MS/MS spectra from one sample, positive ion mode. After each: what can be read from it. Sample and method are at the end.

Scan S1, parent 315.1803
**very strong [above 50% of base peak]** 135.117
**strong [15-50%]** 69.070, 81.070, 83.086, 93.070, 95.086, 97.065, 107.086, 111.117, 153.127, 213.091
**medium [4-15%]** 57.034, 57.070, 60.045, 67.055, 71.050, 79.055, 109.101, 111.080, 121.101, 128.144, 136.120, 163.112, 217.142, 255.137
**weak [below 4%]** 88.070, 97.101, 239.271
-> By mass alone: 135.117 C10H15+, 107.086 C8H11+, 95.086 C7H11+, 81.070 C6H9+, 69.070 C5H9+. No formula scored well. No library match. Observed at 3.6 min.

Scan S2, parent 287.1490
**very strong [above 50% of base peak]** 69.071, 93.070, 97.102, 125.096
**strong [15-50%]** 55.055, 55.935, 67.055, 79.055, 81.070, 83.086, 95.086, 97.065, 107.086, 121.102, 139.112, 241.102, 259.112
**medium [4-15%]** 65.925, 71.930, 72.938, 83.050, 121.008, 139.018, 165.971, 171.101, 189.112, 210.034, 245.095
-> By mass alone: 97.102 C7H13+, 93.070 C7H9+, 81.070 C6H9+, 69.071 C5H9+, 55.055 C4H7+. No formula scored well. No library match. Observed at 3.7 min.

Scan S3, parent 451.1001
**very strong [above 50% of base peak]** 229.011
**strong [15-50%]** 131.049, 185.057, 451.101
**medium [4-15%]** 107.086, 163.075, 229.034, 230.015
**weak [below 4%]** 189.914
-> No formula scored well. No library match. Observed at 3.6 min.

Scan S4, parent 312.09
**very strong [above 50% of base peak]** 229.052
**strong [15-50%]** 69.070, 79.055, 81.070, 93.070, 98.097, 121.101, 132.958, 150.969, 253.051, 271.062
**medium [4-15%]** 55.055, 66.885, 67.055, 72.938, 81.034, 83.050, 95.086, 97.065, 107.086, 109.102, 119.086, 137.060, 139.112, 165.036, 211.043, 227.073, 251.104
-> By mass alone: 98.097 C6H12N+, 93.070 C7H9+, 81.070 C6H9+, 79.055 C6H7+, 69.070 C5H9+. No formula scored well. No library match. Observed at 3.7 min.

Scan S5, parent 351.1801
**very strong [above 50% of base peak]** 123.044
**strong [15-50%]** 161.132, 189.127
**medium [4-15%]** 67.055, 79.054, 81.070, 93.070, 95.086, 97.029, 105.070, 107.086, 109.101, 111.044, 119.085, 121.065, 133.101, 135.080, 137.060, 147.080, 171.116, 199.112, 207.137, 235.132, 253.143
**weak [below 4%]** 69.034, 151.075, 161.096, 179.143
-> By mass alone: 171.116 C13H15+, 161.132 C12H17+, 119.085 C9H11+, 109.101 C8H13+, 107.086 C8H11+. No formula scored well. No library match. Observed at 3.5 min.

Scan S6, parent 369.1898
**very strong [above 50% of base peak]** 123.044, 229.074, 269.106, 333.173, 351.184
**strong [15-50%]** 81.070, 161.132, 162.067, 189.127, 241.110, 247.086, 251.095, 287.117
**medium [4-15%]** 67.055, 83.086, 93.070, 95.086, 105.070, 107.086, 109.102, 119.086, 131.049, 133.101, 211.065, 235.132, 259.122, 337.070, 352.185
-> By mass alone: 161.132 C12H17+, 109.102 C8H13+, 95.086 C7H11+, 93.070 C7H9+, 81.070 C6H9+. No formula scored well. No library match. Observed at 3.6 min.

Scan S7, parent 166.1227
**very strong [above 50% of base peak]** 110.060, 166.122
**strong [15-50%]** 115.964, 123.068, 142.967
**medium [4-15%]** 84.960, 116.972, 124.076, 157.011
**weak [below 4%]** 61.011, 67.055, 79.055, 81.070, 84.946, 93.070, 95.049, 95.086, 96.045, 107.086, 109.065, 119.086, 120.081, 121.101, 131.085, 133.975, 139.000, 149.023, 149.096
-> By mass alone: 120.081 C8H10N+. No formula scored well. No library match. Observed at 3.7 min.

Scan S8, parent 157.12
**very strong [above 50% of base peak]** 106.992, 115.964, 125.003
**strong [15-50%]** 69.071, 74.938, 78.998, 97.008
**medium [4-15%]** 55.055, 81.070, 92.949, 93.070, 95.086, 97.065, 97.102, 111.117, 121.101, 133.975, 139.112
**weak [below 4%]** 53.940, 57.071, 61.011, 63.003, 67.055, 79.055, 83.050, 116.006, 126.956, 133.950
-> By mass alone: 97.065 C6H9O+, 81.070 C6H9+. No formula scored well. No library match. Observed at 3.7 min.

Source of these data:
Organism: Euphorbiaceae
Acquired on: Q-Exactive Plus
Preparation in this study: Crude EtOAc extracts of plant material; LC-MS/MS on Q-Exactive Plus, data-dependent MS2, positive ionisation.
Setting: New Caledonia
Extract: ethyl acetate
Material: plant crude extract
Method: Q-Exactive Plus, ddMS2, positive mode
Data set: New Caledonian Euphorbiaceae part2
